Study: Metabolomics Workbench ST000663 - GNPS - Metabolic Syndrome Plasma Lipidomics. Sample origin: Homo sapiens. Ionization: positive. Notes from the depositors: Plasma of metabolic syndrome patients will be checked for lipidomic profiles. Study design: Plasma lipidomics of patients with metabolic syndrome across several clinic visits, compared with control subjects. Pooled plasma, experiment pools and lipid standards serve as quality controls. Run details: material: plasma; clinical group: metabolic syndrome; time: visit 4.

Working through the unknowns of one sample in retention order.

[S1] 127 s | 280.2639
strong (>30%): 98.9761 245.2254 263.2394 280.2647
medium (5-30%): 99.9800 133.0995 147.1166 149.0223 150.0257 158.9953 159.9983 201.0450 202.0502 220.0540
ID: Tentative composition C18H34NO+.

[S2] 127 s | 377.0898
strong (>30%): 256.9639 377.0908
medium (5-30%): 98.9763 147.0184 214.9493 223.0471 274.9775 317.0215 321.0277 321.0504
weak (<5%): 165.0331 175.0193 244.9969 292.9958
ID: Reads as iron adduct ion (FeC17H23NO5+).

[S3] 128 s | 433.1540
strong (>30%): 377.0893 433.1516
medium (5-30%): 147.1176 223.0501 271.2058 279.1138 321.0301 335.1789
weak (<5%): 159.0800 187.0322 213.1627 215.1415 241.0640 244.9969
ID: Neutral losses: H3PO4 to 335.1789. By mass alone: 147.1176 C11H15+.

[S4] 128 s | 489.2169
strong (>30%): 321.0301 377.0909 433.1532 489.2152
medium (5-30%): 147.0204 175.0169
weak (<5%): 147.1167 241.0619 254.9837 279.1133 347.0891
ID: Tentative composition C23H39O7P2+. Another ion of the same compound would help confirm this.
Annotated peaks: 147.0204 = C5H8O3P+ | 321.0301 = C11H15O7P2+ | 377.0909 = C15H23O7P2+ | 433.1532 = C19H31O7P2+ (C4H8 lost) | 489.2152 = precursor

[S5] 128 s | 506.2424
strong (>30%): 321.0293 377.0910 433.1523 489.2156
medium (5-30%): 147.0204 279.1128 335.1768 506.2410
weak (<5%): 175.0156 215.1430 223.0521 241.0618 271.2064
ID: Ion C23H42NO7P2+, likely [M+NH4]+ of C23H38O7P2; structure open.
Annotated peaks: 147.0204 = C5H8O3P+ | 223.0521 = C11H12O3P+ | 271.2064 = C19H27O+ | 321.0293 = C11H15O7P2+ | 377.0910 = C15H23O7P2+ | 433.1523 = C19H31O7P2+ (C4H11N lost) | 489.2156 = C23H39O7P2+ (NH3 lost) | 506.2410 = precursor
Chance of each structure for C23H38O7P2 [M+NH4]+: 0.18 CC(C)(C)c1cc(C(C)(C)C)c(OP2OCC3(CO2)COP(=O)(O)OC3)c(C(C)(C)C)c1 (in silico) | 0.82 something else

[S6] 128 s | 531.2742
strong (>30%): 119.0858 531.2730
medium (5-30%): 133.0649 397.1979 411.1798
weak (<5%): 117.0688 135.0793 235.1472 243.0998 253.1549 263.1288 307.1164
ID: Tentative composition C33H39O6+. Another ion of the same compound would help confirm this.
Annotated peaks: 119.0858 = C9H11+ | 133.0649 = C9H9O+ | 263.1288 = C15H19O4+ | 307.1164 = C16H19O6+ | 397.1979 = C31H25+ | 411.1798 = C24H27O6+ | 531.2730 = precursor

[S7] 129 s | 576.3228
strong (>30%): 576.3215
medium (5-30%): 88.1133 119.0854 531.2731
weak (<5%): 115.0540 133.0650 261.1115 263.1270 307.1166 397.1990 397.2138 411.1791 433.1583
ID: By mass alone: 119.0854 C9H11+, 88.1133 C5H14N+.

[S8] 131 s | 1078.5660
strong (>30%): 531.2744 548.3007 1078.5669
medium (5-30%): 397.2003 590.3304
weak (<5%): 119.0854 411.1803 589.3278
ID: Tentative composition C66H80NO12+. Another ion of the same compound would help confirm this. Some main peaks are unassigned, so the spectrum may be mixed.

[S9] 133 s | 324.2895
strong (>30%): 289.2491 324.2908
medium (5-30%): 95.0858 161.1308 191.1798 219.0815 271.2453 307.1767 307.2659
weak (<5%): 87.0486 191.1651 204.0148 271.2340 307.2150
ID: Ion formula C20H38NO2+; adduct and structure open.

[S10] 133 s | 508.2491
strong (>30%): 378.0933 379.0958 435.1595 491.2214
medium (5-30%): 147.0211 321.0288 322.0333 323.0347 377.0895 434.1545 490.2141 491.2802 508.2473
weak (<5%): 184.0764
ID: Tentative composition C23H42NO7P2+. The selected precursor is its M+2 isotope peak.

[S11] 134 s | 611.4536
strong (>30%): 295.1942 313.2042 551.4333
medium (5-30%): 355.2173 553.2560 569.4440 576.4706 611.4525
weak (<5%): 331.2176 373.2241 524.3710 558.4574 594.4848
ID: Neutral losses: C2H2O to 569.4440, C2H4O2 to 551.4333.

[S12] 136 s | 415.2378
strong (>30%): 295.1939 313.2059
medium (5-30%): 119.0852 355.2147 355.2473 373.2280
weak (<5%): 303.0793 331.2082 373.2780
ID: By mass alone: 119.0852 C9H11+. Formula candidates: C27H31N2O2+, score 0.15.

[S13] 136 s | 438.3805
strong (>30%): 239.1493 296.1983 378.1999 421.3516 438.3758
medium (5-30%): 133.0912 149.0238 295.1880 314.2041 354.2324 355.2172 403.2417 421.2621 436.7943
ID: Tentative composition C23H52NO6+. A better scan would help confirm this.

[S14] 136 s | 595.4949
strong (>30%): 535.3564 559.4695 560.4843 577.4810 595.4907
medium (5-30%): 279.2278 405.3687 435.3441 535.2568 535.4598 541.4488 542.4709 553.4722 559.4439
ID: Tentative composition C36H67O6+. A better scan would help confirm this.
Annotated peaks: 541.4488 = C32H61O6+ (C4H6 lost) | 542.4709 = C36H62O3+• | 559.4695 = C36H63O4+ (2 H2O lost) | 560.4843 = C36H64O4+• | 577.4810 = C36H65O5+ (H2O lost) | 595.4907 = precursor

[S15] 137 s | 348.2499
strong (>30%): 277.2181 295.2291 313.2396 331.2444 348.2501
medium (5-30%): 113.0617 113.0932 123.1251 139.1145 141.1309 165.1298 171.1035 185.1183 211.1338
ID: Tentative composition C19H35NNaO3+. Another ion of the same compound would help confirm this.
Annotated peaks: 185.1183 = C10H17O3+ | 211.1338 = C12H19O3+ | 277.2181 = C18H29O2+ (CH6NNaO lost) | 295.2291 = C18H31O3+ (CH4NNa lost) | 348.2501 = precursor

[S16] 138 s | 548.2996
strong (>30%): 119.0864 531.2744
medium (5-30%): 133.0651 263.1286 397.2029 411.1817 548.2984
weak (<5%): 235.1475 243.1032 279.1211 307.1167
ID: Ion C33H42NO6+, likely [M+NH4]+ of C33H38O6; structure open.
Annotated peaks: 119.0864 = C9H11+ | 133.0651 = C9H9O+ | 263.1286 = C15H19O4+ | 307.1167 = C16H19O6+ | 397.2029 = C24H29O5+ | 411.1817 = C24H27O6+ | 531.2744 = C33H39O6+ (NH3 lost) | 548.2984 = precursor

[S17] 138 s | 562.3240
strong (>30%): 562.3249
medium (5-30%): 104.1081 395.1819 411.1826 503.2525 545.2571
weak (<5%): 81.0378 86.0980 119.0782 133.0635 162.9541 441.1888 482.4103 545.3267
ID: Tentative composition C26H54KNO7P+. This spectrum alone may not be enough to confirm it.
Annotated peaks: 104.1081 = C5H14NO+ | 503.2525 = C23H45KO7P+ (C3H9N lost) | 562.3249 = precursor

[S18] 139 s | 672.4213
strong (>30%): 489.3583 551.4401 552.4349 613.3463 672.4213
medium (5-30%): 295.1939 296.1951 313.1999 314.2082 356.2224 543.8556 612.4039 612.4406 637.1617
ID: A weak lead: PC 25:1;O, C33H64NO9P, [M+Na]+.
Annotated peaks: 295.1939 = C20H25NO+• | 613.3463 = C30H55NaO9P+ (C3H9N lost) | 672.4213 = precursor

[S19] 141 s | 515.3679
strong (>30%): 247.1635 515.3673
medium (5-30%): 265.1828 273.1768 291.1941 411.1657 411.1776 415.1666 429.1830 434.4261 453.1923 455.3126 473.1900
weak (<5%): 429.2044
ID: Tentative composition C30H52NaO5+. A better scan would help confirm this.

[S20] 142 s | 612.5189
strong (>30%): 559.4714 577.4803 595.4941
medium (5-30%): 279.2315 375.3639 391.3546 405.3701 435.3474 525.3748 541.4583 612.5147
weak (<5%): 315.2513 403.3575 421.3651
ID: Ion C36H70NO6+, likely [M+NH4]+ of C36H66O6; structure open.
Annotated peaks: 279.2315 = C18H31O2+ | 315.2513 = C18H35O4+ | 375.3639 = C26H47O+ | 391.3546 = C26H47O2+ | 421.3651 = C27H49O3+ | 541.4583 = C36H61O3+ (H9NO3 lost) | 559.4714 = C36H63O4+ (2 H2O + NH3 lost) | 577.4803 = C36H65O5+ (H2O + NH3 lost) | 595.4941 = C36H67O6+ (NH3 lost) | 612.5147 = precursor

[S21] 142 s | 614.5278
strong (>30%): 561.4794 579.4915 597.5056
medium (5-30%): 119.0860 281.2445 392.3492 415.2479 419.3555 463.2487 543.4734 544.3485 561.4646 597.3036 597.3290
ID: Neutral losses: NH3 to 597.5056, H2O + NH3 to 579.4915. By mass alone: 119.0860 C9H11+.

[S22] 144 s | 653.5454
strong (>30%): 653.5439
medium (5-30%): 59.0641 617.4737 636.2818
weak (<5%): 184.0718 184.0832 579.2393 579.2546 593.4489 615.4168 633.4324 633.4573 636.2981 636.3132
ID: Ion formula C38H73N2O6+; adduct and structure open. Another ion of the same compound would help confirm this.

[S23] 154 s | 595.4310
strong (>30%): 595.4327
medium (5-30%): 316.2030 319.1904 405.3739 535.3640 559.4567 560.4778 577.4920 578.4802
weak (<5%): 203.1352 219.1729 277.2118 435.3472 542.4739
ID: Tentative composition C36H60NaO5+. Another ion of the same compound would help confirm this.

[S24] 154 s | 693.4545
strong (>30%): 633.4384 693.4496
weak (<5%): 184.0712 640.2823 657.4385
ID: Tentative composition C37H66NaO10+.

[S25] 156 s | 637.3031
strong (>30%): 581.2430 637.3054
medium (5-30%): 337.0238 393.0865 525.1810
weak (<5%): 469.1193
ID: Tentative composition C33H51O8P2+. Another ion of the same compound would help confirm this.
Annotated peaks: 337.0238 = C11H15O8P2+ | 393.0865 = C15H23O8P2+ | 469.1193 = C21H27O8P2+ | 525.1810 = C25H35O8P2+ | 581.2430 = C29H43O8P2+ (C4H8 lost) | 637.3054 = precursor

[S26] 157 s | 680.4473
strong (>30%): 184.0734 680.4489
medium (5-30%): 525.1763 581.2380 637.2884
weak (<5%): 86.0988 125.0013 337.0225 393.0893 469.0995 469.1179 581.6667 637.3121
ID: Tentative composition C34H67NO10P+.

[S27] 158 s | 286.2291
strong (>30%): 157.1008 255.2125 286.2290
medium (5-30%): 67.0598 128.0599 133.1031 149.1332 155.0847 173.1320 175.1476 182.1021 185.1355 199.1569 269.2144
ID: By mass alone: 157.1008 C12H13+, 149.1332 C11H17+.

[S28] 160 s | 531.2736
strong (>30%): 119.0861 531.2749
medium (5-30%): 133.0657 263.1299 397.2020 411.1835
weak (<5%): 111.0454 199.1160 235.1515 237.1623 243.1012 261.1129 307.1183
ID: Tentative composition C33H39O6+. Another ion of the same compound would help confirm this.
Annotated peaks: 119.0861 = C9H11+ | 133.0657 = C9H9O+ | 243.1012 = C15H15O3+ | 261.1129 = C15H17O4+ | 263.1299 = C15H19O4+ | 307.1183 = C16H19O6+ | 397.2020 = C24H29O5+ | 411.1835 = C24H27O6+ | 531.2749 = precursor

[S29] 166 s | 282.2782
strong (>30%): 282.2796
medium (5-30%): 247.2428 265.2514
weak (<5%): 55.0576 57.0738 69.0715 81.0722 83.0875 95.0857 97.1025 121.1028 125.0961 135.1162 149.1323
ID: A weak lead: FA 18:1 amide, C18H35NO, [M+H]+.
Annotated peaks: 95.0857 = C7H11+ | 125.0961 = C8H13O+ | 135.1162 = C10H15+ | 149.1323 = C11H17+ | 247.2428 = C18H31+ (H2O + NH3 lost) | 265.2514 = C18H33O+ (NH3 lost) | 282.2796 = precursor
